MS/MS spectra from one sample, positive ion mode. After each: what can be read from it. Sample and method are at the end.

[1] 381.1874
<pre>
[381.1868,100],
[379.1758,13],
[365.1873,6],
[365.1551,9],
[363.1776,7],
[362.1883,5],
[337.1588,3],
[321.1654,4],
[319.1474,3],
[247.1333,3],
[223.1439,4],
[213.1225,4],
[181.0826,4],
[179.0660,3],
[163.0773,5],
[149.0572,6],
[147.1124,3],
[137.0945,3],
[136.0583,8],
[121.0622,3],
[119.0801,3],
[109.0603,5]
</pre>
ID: Best ion formula, uncertain: C18H30NaO7+. This scan alone may not settle the call. Elutes at 3.0 min.

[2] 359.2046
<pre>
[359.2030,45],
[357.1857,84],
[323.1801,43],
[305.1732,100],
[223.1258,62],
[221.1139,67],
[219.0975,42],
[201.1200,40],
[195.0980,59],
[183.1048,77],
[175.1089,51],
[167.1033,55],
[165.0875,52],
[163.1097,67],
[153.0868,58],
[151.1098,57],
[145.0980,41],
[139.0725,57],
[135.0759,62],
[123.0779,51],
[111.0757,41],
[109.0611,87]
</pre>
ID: Best ion formula, uncertain: C18H31O7+. This scan alone may not settle the call. Much of the strong signal is not assigned to this ion. Elutes at 3.0 min.

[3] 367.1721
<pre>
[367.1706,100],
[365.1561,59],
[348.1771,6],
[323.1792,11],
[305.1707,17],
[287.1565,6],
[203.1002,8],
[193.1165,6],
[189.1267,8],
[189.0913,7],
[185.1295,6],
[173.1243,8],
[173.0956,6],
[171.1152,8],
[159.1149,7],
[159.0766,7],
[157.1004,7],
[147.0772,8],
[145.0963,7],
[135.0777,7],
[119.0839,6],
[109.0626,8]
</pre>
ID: Best ion formula, uncertain: C17H28NaO7+. Elutes at 3.1 min.

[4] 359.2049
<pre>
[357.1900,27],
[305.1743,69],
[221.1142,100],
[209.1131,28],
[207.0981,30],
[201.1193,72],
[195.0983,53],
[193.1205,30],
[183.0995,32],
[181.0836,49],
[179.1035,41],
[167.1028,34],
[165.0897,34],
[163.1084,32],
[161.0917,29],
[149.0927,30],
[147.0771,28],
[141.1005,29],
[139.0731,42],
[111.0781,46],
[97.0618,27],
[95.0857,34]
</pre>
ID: Best ion formula, uncertain: C18H31O7+. This scan alone may not settle the call. Much of the strong signal is not assigned to this ion. Elutes at 3.0 min.

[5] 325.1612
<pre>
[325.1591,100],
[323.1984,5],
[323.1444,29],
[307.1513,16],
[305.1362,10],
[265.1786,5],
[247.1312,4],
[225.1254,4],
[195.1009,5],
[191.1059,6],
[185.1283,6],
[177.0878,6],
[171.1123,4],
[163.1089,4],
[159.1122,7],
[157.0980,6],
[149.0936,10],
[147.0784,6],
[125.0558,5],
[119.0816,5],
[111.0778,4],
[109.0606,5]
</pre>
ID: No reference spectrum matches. Candidate ion formulas, none certain: C13H21N6O4+ (73% of fragment height). Neutral losses: H2O to 307.1513, C6H10O5 to 163.1089. Small ions: 119.0816 C4H11N2O2+. Elutes at 3.1 min.

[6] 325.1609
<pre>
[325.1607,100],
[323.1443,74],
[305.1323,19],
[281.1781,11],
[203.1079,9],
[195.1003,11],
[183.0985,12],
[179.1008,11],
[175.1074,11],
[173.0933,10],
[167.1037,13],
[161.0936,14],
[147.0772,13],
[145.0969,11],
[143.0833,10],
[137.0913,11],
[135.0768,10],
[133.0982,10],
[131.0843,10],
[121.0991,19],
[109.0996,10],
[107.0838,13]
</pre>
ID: Best ion formula, uncertain: C15H26NaO6+. This scan alone may not settle the call. Elutes at 3.1 min.

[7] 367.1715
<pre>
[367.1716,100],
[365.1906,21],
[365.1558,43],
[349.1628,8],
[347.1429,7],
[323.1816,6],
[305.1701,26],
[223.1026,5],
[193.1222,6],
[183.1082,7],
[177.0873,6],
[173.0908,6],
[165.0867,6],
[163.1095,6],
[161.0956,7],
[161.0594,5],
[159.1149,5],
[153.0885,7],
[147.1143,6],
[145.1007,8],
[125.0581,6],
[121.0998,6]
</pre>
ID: Best ion formula, uncertain: C17H28NaO7+. This scan alone may not settle the call. Elutes at 3.1 min.

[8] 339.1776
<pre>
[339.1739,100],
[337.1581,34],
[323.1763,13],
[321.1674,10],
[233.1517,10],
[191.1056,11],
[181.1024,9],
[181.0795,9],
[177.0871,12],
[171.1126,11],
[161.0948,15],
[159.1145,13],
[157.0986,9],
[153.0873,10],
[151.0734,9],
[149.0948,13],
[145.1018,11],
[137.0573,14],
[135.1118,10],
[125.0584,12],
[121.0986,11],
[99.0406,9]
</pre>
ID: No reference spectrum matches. Formula: undetermined. Neutral losses: H2O to 321.1674, C6H12O6 to 159.1145. Elutes at 3.1 min.

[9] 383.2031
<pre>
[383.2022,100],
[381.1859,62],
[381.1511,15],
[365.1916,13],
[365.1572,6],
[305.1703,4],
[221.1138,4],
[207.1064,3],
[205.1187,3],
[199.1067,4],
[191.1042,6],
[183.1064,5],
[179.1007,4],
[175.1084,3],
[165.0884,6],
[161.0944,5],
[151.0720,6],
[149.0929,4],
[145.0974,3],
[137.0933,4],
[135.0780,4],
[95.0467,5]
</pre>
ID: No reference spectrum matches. Formula: undetermined. Neutral losses: H2O to 365.1916. Elutes at 3.0 min.

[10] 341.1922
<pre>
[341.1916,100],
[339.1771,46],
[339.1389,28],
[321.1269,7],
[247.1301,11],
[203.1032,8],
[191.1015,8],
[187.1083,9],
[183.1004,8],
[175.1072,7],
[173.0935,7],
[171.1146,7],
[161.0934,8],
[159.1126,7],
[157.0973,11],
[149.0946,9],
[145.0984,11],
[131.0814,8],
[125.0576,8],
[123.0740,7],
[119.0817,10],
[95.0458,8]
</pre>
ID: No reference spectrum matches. Formula: undetermined. Small ions: 131.0814 C5H11N2O2+, 119.0817 C4H11N2O2+. Elutes at 3.0 min.

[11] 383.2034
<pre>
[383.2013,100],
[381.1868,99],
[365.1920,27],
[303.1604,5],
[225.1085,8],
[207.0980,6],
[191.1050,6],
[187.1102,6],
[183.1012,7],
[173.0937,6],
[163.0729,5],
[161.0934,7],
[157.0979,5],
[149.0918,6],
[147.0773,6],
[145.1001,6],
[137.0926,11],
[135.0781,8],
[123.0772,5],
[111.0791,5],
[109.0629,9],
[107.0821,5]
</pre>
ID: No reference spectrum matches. Candidate ion formulas, none certain: C18H32NaO7+ (75% of fragment height); C16H27N6O5+ (72% of fragment height). If right, neutral C18H32O7, [M+Na]+. Assuming C18H32NaO7+: fragments: 365.1920 C18H30NaO6+, 225.1085 C10H18NaO4+, 207.0980 C10H16NaO3+, 191.1050 C10H16NaO2+, 187.1102 C11H16NaO+, 183.1012 C10H15O3+, 173.0937 C10H14NaO+, 163.0729 C8H12NaO2+, 161.0934 C9H14NaO+, 147.0773 C8H12NaO+, 137.0926 C7H14NaO+, 135.0781 C7H12NaO+, 123.0772 C6H12NaO+, 109.0629 C5H10NaO+. Neutral losses: H2O to 365.1920. Elutes at 3.1 min.

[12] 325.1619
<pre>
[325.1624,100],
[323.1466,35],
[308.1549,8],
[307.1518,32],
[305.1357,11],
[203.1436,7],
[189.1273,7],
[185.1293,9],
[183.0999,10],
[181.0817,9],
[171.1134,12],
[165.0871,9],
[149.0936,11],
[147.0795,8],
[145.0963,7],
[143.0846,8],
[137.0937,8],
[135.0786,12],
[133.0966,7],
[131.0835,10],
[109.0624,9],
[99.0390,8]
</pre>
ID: Best ion formula, uncertain: C15H26NaO6+. Elutes at 3.2 min.
Assigned peaks: m/z 325.1624 C15H26NaO6+ precursor | m/z 307.1518 C15H24NaO5+ (H2O lost) | m/z 203.1436 C14H19O+ | m/z 189.1273 C13H17O+ | m/z 183.0999 C8H16NaO3+ | m/z 149.0936 C8H14NaO+ | m/z 147.0795 C10H11O+ | m/z 143.0846 C11H11+ | m/z 137.0937 C7H14NaO+ | m/z 135.0786 C7H12NaO+ | m/z 109.0624 C5H10NaO+

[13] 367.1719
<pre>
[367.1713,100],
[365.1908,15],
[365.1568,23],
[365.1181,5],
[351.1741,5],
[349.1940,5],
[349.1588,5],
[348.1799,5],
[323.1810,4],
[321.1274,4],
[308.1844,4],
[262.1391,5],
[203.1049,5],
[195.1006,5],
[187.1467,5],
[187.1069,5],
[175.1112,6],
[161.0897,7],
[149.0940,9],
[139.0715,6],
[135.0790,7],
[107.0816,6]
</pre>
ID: Best ion formula, uncertain: C17H28NaO7+. This scan alone may not settle the call. Elutes at 3.0 min.

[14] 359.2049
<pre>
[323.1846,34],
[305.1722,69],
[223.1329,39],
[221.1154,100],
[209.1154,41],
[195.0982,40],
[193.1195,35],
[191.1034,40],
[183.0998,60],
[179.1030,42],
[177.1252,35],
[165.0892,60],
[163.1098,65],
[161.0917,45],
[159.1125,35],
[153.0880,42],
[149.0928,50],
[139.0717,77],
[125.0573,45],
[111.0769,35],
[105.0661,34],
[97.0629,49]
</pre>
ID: Best ion formula, uncertain: C18H31O7+. This scan alone may not settle the call. Much of the strong signal is not assigned to this ion. Elutes at 3.1 min.

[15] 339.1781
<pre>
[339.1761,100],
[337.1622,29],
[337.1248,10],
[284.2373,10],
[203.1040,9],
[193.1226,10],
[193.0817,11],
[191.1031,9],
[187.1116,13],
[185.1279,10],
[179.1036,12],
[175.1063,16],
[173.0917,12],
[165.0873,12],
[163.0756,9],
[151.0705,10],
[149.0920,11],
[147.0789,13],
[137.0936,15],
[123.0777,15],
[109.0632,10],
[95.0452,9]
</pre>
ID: Best ion formula, uncertain: C16H28NaO6+. This scan alone may not settle the call. Elutes at 3.1 min.

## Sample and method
Sample origin: Atta texana
Mass spectrometer: maXis
Sample metadata: method: C18 reversed phase LC, maXis Q-TOF, ESI positive; extract: dichloromethane-methanol (2:1); setting: fungus garden layer D; material: fungus garden
Data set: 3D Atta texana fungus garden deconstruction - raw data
Keywords: Atta texana, Fungus-growing Atta texana
Accession: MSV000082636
